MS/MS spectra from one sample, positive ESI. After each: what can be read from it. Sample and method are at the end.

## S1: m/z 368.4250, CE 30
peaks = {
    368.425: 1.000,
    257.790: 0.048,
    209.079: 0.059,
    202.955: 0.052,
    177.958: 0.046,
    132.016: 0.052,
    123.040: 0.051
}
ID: Tentative composition C25H54N+. A better scan would help confirm this. The spectrum may be mixed. Eluted at 320 s.

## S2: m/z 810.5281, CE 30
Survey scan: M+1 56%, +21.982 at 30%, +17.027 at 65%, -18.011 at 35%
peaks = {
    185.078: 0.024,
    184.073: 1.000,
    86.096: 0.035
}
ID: C44H77NO10P+; most likely C44H76NO10P as [M+H]+. No structure assigned. Class: Glycerophospholipids. Eluted at 320 s.
Peak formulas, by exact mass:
  184.073 C5H15NO4P+
Possible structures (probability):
  4% CCCCCCCCCCCCCCCC(=O)OCC(COP(=O)([O-])OCC[N+](C)(C)C)OC(=O)CCCC=CCC1C=CC(=O)C1=CC1OC1CCCCC as [M+H]+
  3% CCCCCC=CC=CC(=O)CCCCCCCC(=O)OC(COC(=O)CCCCCCCCc1oc(CCC)c(C)c1C)COP(=O)(O)OCC[N+](C)(C)C as [M+H]+
  3% CCC=CCC(O)C=CC=CCCCCCCCC(=O)OC(COC(=O)CCCCCCCCc1oc(CCC)c(C)c1C)COP(=O)(O)OCC[N+](C)(C)C as [M+H]+
  3% CCC=CCC(O)C=CC=CCCCCCCCC(=O)OCC(COP(=O)(O)OCC[N+](C)(C)C)OC(=O)CCCCCCCCc1oc(CCC)c(C)c1C as [M+H]+
  87% not listed

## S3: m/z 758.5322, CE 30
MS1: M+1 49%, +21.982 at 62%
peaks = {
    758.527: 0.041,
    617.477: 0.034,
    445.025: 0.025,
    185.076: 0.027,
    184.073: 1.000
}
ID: Tentative composition C41H77NO9P+. Eluted at 320 s.
Peak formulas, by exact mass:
  758.527 C41H77NO9P+ (precursor)
  184.073 C5H15NO4P+

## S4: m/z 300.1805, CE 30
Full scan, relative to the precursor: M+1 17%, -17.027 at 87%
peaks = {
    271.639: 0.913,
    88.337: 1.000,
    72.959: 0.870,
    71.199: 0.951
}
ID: Tentative composition C15H26NO5+. A better scan would help confirm this. Much of the strong signal is not assigned to this ion. Eluted at 320 s.

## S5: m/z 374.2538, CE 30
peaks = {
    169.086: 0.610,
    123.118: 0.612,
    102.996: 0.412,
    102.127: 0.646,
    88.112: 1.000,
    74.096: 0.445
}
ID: Tentative composition C19H36NO6+. The spectrum may be mixed. Eluted at 320 s.
Peak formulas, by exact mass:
  169.086 C9H13O3+
  102.127 C6H16N+
  88.112 C5H14N+
  74.096 C4H12N+

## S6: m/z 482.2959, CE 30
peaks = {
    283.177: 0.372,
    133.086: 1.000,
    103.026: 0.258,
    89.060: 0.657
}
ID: The ion is C22H44NO10+. A better scan would help confirm this. The spectrum may be mixed. Eluted at 320 s.
Peak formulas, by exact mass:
  133.086 C6H13O3+
  89.060 C4H9O2+

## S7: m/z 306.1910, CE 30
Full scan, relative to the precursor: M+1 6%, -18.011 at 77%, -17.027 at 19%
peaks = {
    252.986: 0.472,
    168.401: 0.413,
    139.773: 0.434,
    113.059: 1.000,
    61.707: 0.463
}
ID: Tentative composition C14H28NO6+. A better scan would help confirm this. Much of the strong signal is not assigned to this ion. Eluted at 321 s.

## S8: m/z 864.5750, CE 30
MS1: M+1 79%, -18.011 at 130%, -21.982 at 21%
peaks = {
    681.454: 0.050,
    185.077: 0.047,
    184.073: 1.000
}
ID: Tentatively CCCCCC=CCC(O)C=CC=CCC=CCCCC(=O)OC(COC(=O)CCCCCCCCCCc1oc(CCC)c(C)c1C)COP(=O)([O-])OCC[N+](C)(C)C or a related isomer (C48H82NO10P, [M+H]+). Class: Glycerophospholipids. Eluted at 321 s.
Peak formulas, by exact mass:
  184.073 C5H15NO4P+

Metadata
Organism or sample type: Caenorhabditis elegans
Acquired on: Thermo Orbitrap ID-X Tribrid
Study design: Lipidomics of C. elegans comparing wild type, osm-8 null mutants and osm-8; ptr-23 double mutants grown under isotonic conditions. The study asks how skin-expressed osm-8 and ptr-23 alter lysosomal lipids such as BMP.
Genotype: wild type
Method: positive mode lipidomics, C18
Time: day 1 adult
Medium: NGM plates with OP50, 51 mM NaCl
Material: whole worms (day 1 adults)
Data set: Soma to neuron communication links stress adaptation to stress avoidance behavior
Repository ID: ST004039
